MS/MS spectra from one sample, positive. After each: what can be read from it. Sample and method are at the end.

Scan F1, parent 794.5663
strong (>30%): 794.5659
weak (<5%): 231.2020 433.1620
Ion formula probably C45H81NO8P+. A better scan would help confirm this. tR 7.2 min.

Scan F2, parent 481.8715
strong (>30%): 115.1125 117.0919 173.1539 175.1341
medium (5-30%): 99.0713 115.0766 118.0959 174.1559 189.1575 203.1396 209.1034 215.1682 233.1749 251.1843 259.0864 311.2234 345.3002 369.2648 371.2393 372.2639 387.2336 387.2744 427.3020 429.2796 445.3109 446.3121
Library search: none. No confident formula. Fragments with one fitting formula: 117.0919 C6H13O2+, 115.1125 C7H15O+. tR 7.8 min.

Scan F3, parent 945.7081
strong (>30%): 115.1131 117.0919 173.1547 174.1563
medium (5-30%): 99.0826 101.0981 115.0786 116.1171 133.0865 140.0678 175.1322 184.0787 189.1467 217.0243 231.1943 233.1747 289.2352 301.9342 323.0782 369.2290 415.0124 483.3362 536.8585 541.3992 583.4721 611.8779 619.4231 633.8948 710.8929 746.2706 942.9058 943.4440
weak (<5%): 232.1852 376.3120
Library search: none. No confident formula. Fragments with one fitting formula: 133.0865 C6H13O3+, 117.0919 C6H13O2+. tR 7.9 min.

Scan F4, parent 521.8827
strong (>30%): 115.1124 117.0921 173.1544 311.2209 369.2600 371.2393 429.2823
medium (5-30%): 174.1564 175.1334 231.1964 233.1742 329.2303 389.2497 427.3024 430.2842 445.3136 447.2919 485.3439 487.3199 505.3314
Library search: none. No confident formula. Fragments with one fitting formula: 115.1124 C7H15O+. tR 8.0 min.

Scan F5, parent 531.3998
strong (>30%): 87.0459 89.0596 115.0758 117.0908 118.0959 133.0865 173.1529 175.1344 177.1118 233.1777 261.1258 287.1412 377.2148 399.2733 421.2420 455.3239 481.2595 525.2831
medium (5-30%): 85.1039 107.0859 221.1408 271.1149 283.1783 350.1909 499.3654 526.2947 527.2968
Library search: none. No confident formula. Fragments with one fitting formula: 133.0865 C6H13O3+, 115.0758 C6H11O2+, 107.0859 C8H11+, 89.0596 C4H9O2+. Often a marker: 133.0865 (polyethylene glycol unit), 89.0596 (polyethylene glycol unit); isomers are possible. tR 8.2 min.

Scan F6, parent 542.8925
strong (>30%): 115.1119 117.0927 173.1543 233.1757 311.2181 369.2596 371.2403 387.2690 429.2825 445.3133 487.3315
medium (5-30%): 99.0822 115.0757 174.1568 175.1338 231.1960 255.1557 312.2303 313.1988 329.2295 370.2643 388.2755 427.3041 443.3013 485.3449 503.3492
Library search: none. No confident formula. Fragments with one fitting formula: 115.0757 C6H11O2+. tR 8.2 min.

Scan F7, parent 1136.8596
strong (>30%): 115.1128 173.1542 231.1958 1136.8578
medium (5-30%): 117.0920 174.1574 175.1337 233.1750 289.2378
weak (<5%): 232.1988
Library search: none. No confident formula. Fragments with one fitting formula: 117.0920 C6H13O2+, 115.1128 C7H15O+. tR 8.4 min.

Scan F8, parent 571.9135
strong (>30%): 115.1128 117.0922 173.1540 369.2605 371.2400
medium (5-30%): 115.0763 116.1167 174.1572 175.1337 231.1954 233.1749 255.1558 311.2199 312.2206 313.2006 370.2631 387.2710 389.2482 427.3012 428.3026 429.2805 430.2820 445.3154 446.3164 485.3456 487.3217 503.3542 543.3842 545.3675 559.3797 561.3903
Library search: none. No confident formula. Fragments with one fitting formula: 115.1128 C7H15O+, 115.0763 C6H11O2+. tR 8.4 min.

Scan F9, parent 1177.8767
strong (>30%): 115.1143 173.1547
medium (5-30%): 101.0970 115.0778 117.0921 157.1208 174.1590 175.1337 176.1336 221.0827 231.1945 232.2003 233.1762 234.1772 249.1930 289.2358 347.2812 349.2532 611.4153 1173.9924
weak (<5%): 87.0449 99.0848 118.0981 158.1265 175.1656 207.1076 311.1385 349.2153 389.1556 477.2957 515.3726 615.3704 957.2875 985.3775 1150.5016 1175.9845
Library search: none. No confident formula. Fragments with one fitting formula: 101.0970 C6H13O+. tR 8.5 min.

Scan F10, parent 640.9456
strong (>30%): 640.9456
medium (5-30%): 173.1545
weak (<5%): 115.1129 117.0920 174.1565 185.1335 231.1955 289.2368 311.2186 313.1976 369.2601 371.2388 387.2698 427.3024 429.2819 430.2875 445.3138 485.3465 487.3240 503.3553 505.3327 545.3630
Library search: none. No confident formula. Fragments with one fitting formula: 117.0920 C6H13O2+. tR 8.6 min.

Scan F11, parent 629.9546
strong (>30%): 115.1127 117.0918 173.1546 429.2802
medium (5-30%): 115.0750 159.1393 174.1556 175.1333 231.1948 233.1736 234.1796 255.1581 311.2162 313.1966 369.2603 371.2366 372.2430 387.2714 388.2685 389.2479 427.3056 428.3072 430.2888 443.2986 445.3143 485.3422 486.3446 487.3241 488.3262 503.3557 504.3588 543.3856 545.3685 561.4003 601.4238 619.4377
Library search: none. No confident formula. Fragments with one fitting formula: 117.0918 C6H13O2+, 115.1127 C7H15O+. tR 8.6 min.

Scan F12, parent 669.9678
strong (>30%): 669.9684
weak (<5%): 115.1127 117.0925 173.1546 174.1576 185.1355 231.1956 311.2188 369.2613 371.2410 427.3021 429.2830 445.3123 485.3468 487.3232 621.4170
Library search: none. No confident formula. Fragments with one fitting formula: 115.1127 C7H15O+. tR 8.8 min.

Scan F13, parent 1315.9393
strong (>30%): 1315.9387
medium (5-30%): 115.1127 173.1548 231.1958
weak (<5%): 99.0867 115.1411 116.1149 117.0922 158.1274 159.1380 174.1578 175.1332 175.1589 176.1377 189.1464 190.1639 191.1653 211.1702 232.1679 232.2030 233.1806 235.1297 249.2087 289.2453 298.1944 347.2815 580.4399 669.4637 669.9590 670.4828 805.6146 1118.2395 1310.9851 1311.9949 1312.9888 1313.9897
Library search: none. No confident formula. Fragments with one fitting formula: 115.1127 C7H15O+. tR 8.8 min.

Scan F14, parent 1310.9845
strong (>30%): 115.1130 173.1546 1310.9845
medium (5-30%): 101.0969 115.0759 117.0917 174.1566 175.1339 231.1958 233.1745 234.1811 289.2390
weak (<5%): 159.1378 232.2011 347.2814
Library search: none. No confident formula. Fragments with one fitting formula: 117.0917 C6H13O2+, 115.0759 C6H11O2+, 101.0969 C6H13O+. tR 8.8 min.

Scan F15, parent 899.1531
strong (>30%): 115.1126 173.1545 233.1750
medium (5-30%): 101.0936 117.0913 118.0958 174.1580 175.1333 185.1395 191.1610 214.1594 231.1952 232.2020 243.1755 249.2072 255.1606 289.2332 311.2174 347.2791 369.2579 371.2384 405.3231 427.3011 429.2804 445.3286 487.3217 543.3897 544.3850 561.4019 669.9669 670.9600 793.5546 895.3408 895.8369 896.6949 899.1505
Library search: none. No confident formula. Fragments with one fitting formula: 117.0913 C6H13O2+, 115.1126 C7H15O+. tR 8.9 min.

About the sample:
Organism: Homo sapiens
Instrument: maXis
Treatment: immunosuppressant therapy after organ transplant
Time: clinic visit
Extract: methanol 100%
Clinical group: transplant recipients, chronic illness
Material: axilla skin swab
Method: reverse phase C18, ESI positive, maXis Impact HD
Side: Left
Title: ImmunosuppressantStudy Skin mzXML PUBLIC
